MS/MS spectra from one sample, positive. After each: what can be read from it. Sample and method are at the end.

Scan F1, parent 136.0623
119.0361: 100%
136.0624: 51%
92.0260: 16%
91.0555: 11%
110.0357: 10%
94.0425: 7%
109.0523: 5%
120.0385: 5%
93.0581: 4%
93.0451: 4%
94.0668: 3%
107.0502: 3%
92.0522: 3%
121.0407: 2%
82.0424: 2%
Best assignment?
Precursor loses NH3 to 119.0361. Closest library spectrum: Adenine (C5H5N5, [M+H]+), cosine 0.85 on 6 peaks; too weak to name it. Eluted at 0.3 min.

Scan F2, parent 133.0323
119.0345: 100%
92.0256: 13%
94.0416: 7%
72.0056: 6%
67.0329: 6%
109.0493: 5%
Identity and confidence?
Unknown. Eluted at 0.4 min.

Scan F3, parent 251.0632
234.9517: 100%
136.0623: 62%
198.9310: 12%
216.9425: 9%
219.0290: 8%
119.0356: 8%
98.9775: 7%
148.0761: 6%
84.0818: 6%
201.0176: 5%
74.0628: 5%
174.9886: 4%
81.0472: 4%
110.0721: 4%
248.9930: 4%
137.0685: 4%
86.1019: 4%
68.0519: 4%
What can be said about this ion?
Unassigned. Eluted at 0.8 min.

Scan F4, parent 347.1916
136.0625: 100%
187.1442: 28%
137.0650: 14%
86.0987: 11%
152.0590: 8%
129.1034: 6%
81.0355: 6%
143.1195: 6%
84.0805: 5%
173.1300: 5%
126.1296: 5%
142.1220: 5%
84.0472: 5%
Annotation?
By mass alone: 136.0625 C5H6N5+, 84.0805 C5H10N+. Eluted at 0.8 min.

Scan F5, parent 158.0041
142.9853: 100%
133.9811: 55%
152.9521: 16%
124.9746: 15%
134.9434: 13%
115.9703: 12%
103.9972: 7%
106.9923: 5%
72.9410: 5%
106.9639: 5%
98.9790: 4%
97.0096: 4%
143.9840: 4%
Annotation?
Likely inorganic or metal-containing ion. Eluted at 0.9 min.

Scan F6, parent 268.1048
152.0571: 100% C5H6N5O+
136.0621: 95% C5H6N5+
135.0308: 14% C5H3N4O+
137.0469: 13% C5H5N4O+
153.0423: 9%
153.0577: 7%
84.0832: 6%
165.0551: 5%
130.0872: 5% C6H12NO2+
117.0560: 4% C5H9O3+
110.0361: 4%
119.0359: 3%
123.0443: 3%
96.0477: 3%
234.9517: 2%
Identity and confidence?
Likely Adenosine, Nc1ncnc2c1ncn2C1OC(CO)C(O)C1O or a close isomer (C10H13N5O4, [M+H]+). Eluted at 1.0 min.
Candidates for C10H13N5O4 [M+H]+, with the chance of each: Adenosine, Nc1ncnc2c1ncn2C1OC(CO)C(O)C1O 40%; other 60%

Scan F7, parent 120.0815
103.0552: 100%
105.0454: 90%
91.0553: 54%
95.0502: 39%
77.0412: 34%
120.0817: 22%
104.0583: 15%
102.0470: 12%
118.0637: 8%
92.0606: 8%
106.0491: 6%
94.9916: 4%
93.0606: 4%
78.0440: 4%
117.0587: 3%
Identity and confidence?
Precursor loses NH3 to 103.0552. By mass alone: 103.0552 C8H7+. Eluted at 1.1 min.

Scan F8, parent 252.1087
136.0626: 100% C5H6N5+
137.0465: 50% C5H5N4O+
234.9512: 49%
216.9415: 8%
235.9502: 6%
196.0648: 5%
194.0495: 5%
138.0499: 4%
222.0464: 4%
198.9316: 4%
119.0359: 4%
176.0398: 4%
240.0546: 4%
178.0542: 3%
236.9489: 3%
158.9283: 2%
186.9375: 2%
Which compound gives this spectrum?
Tentatively Deoxyadenosine, Nc1ncnc2c1ncn2C1CC(O)C(CO)O1 (C10H13N5O3, [M+H]+). Eluted at 1.4 min.
Candidates for C10H13N5O3 [M+H]+, with the chance of each: Deoxyadenosine, Nc1ncnc2c1ncn2C1CC(O)C(CO)O1 62%; cordycepin, Nc1ncnc2c1ncn2C1OC(CO)CC1O 5%; 5'-deoxyadenosine, CC1OC(n2cnc3c(N)ncnc32)C(O)C1O 4%; other 29%

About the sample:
Organism: Mus musculus
Acquired on: maXis
Study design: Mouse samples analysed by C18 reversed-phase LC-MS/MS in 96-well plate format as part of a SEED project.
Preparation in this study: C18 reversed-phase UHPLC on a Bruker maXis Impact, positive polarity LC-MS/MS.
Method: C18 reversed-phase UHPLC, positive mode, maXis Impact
Study: SEED - select analysis files
